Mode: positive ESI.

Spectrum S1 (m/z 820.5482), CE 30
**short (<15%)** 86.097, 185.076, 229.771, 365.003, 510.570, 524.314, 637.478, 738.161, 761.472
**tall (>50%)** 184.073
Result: Probably PC 38:7;O, C46H78NO9P, as [M+H]+. RT 6.5 min.
Assigned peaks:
  184.073 = C5H15NO4P+
  637.478 = C34H70O8P+
  761.472 = C43H70O9P+ loss of C3H9N

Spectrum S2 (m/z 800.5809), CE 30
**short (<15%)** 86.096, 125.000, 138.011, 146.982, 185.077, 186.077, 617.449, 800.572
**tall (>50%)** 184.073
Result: Best ion formula, uncertain: C44H83NO9P+. RT 6.5 min.
Assigned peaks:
  184.073 = C5H15NO4P+
  800.572 = precursor

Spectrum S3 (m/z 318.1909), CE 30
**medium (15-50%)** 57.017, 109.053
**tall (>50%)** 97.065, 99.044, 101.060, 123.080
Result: Best ion formula, uncertain: C15H28NO6+. RT 6.5 min.
Assigned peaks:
  97.065 = C6H9O+
  99.044 = C5H7O2+
  101.060 = C5H9O2+
  123.080 = C8H11O+

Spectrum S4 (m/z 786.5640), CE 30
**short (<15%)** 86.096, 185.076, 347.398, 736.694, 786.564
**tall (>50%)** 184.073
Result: Best ion formula, uncertain: C43H81NO9P+. RT 6.5 min.
Assigned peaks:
  184.073 = C5H15NO4P+
  786.564 = precursor

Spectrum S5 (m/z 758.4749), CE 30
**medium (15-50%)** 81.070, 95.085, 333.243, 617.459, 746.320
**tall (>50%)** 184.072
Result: Best ion formula, uncertain: C43H69NO8P+. Likely class: Glycerophospholipids. RT 6.5 min.
Assigned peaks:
  81.070 = C6H9+
  95.085 = C7H11+
  184.072 = C5H15NO4P+

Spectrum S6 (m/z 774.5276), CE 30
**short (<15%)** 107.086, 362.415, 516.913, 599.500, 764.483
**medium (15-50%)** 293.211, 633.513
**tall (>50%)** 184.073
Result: Best ion formula, uncertain: C41H77NO10P+. This scan alone may not settle the call. The spectrum may be mixed. RT 6.5 min.
Assigned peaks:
  107.086 = C8H11+
  184.073 = C5H15NO4P+
  293.211 = C18H29O3+

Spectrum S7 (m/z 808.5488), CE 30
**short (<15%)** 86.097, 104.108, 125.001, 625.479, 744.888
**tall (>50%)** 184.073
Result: Best ion formula, uncertain: C43H80NNaO9P+. Another ion of the same compound would help confirm this. RT 6.5 min.
Assigned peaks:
  86.097 = C5H12N+

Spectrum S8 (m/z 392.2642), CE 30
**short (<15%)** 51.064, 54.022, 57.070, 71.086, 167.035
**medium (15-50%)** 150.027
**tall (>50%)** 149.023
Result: Best ion formula, uncertain: C19H38NO7+. Another ion of the same compound would help confirm this. The spectrum may be mixed. RT 6.5 min.
Assigned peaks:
  57.070 = C4H9+
  71.086 = C5H11+
  149.023 = C8H5O3+

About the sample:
Organism: Caenorhabditis elegans
Instrument: Thermo Orbitrap ID-X Tribrid
Study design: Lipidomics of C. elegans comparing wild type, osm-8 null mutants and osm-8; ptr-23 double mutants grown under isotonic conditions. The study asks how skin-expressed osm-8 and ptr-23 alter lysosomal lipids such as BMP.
Material: whole worms (day 1 adults)
Time: day 1 adult
Method: positive mode lipidomics, C18
Genotype: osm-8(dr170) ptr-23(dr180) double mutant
Medium: NGM plates with OP50, 51 mM NaCl
Data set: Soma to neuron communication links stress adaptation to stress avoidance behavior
